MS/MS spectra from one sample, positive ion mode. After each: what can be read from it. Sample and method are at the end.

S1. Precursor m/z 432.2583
331.1306=100
387.1933=47
175.0158=31
97.0649=30 <C6H9O+>
99.0442=29 <C5H7O2+>
113.0599=24 <C6H9O2+>
123.0807=23
101.0599=19 <C5H9O2+>
332.1340=17
83.0493=16 <C5H7O+>
95.0856=14 <C7H11+>
99.0806=14 <C6H11O+>
109.1015=12 <C8H13+>
388.1963=11
71.0495=11 <C4H7O+>
121.1014=11
109.0650=11 <C7H9O+>
111.0806=10 <C7H11O+>
127.0756=10 <C7H11O2+>
119.0858=10 <C9H11+>
275.0677=10
137.0966=9 <C9H13O+>
123.1173=8 <C9H15+>
57.0340=8 <C3H5O+>
83.0857=8 <C6H11+>
231.0782=7
125.0964=7 <C8H13O+>
115.0755=7 <C6H11O2+>
Best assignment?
Tentative composition C21H38NO8+. A better scan would help confirm this. Confidence 0.50. Retention 4.7 min.

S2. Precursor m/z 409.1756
409.1753=100 <C21H26N2NaO5+ (precursor)>
123.0807=24
84.0808=14 <C5H10N+>
97.0650=12 <C6H9O+>
123.0420=11 <C5H8NaO2+>
95.0856=11 <C7H11+>
109.1014=10 <C8H13+>
99.0441=10 <C5H7O2+>
137.0965=9 <C9H13O+>
90.9767=8
89.0598=8
195.1234=8 <C8H19O5+>
121.1017=6
133.1016=6 <C10H13+>
119.0856=5 <C9H11+>
159.1172=5 <C12H15+>
113.0597=5 <C6H9O2+>
237.1471=5
71.0495=5 <C4H7O+>
107.0857=5 <C8H11+>
139.0758=4 <C8H11O2+>
193.0841=4 <C9H14NaO3+>
85.0842=4
69.0702=4 <C5H9+>
137.0577=4 <C6H10NaO2+>
123.1171=4 <C9H15+>
216.9227=4
237.1103=4 <C11H18NaO4+>
What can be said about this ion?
Tentative composition C21H26N2NaO5+. Another ion of the same compound would help confirm this. Confidence 0.55. Retention 4.7 min.

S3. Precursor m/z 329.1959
99.0442=100 <C5H7O2+>
97.0650=98 <C6H9O+>
113.0599=95 <C6H9O2+>
109.1014=95 <C8H13+>
123.1171=61 <C9H15+>
123.0808=61
69.0703=60 <C5H9+>
95.0857=58 <C7H11+>
121.1014=44
111.0807=41 <C7H11O+>
295.2271=39
83.0857=38 <C6H11+>
277.2166=38
135.1172=36 <C10H15+>
107.0856=35 <C8H11+>
101.0599=34 <C5H9O2+>
137.0966=34 <C9H13O+>
81.0701=33 <C6H9+>
149.1328=32 <C11H17+>
67.0546=27 <C5H7+>
125.0965=25 <C8H13O+>
55.0548=23 <C4H7+>
139.1123=21 <C9H15O+>
155.1068=18 <C9H15O2+>
119.0859=18 <C9H11+>
71.0495=18 <C4H7O+>
59.0497=18 <C3H7O+>
99.0805=17 <C6H11O+>
Best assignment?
Tentative composition C17H29O6+. Confidence 0.80. Retention 4.7 min.

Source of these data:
Organism or sample type: Mus musculus
Acquired on: Q Exactive
Material: feces
Treatment: mono-colonized with Paraprevotella clara
Title: Mono-Colonized GF Reporter Mice
Tags: Germ-free, Mouse
